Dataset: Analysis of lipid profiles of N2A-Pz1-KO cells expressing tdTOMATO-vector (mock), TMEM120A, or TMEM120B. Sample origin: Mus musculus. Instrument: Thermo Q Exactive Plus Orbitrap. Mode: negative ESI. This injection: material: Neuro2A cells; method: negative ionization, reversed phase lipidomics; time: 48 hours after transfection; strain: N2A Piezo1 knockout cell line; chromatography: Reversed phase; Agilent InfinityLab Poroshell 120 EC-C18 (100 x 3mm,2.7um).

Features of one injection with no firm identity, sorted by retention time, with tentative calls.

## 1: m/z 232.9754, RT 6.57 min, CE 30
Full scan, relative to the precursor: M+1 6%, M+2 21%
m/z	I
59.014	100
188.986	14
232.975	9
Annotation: Neutral losses: CO2 to 188.986. Fragments with one fitting formula: 59.014 C2H3O2-. Tentative formulas, best first: C7H5O7S- (score 0.33, explains 65%).

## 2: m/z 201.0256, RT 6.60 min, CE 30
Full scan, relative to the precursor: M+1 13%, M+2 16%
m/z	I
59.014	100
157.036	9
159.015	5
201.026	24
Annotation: Tentative formulas, best first: C5H5N4O5- (score 0.32, explains 73%).

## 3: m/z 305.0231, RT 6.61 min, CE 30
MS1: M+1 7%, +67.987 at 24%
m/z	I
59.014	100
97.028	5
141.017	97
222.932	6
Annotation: Reads as salt cluster ion (C8H12O8Na3-).

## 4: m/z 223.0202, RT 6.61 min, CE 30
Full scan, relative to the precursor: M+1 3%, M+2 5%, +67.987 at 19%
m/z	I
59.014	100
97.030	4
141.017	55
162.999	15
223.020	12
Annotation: Reads as salt cluster ion (C6H9O6Na2-).

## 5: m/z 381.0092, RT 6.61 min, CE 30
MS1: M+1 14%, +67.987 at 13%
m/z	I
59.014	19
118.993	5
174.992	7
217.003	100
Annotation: Fragments with one fitting formula: 59.014 C2H3O2-. Tentative formulas, best first: C9H10N4O11P- (score 0.28, explains 87%).

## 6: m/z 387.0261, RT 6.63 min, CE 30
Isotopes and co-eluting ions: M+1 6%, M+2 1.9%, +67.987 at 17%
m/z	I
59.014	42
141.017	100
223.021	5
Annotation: Reads as salt cluster ion (C10H15O10Na4-).

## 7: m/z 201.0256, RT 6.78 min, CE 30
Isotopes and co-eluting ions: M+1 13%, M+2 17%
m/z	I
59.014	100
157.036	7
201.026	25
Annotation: Tentative formulas, best first: C5H5N4O5- (score 0.33, explains 65%).

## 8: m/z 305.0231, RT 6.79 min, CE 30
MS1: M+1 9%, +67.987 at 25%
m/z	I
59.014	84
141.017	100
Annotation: Reads as salt cluster ion (C8H12O8Na3-).

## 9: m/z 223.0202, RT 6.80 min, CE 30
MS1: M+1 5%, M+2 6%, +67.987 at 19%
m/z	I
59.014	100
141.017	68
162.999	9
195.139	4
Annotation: Reads as salt cluster ion (C6H9O6Na2-).

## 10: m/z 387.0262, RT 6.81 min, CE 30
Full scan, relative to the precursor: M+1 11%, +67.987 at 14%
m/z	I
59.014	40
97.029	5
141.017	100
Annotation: Reads as salt cluster ion (C10H15O10Na4-).

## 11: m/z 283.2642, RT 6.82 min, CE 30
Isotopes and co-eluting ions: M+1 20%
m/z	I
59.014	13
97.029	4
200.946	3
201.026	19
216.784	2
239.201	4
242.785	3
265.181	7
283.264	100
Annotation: Composition C18H35O2-; not identified further.

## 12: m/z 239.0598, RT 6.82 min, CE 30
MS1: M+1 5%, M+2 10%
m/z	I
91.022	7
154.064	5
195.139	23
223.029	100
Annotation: Tentative formulas, best first: C8H15O6S- (score 0.80, explains 73%). The first would be C8H16O6S as [M-H]-. If C8H15O6S-: fragment formulas: 223.029 C7H11O6S-, 91.022 C3H7OS-.

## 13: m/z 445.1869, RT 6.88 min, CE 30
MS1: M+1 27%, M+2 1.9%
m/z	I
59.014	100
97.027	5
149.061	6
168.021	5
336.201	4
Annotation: Likely formula C24H30O8 ([M-H]-, ion C24H29O8-).
Peak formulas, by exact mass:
  59.014: C2H3O2-
  149.061: C9H9O2-

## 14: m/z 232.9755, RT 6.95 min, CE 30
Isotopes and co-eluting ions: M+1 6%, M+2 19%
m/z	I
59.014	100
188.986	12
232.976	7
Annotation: Neutral losses: CO2 to 188.986. Fragments with one fitting formula: 59.014 C2H3O2-. Tentative formulas, best first: C7H5O7S- (score 0.49, explains 77%).

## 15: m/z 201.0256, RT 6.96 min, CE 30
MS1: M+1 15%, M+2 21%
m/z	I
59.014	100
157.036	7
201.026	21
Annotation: Tentative formulas, best first: C5H5N4O5- (score 0.24, explains 92%).

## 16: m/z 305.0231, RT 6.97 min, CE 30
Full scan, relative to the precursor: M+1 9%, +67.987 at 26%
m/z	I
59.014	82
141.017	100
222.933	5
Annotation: Reads as salt cluster ion (C8H12O8Na3-).
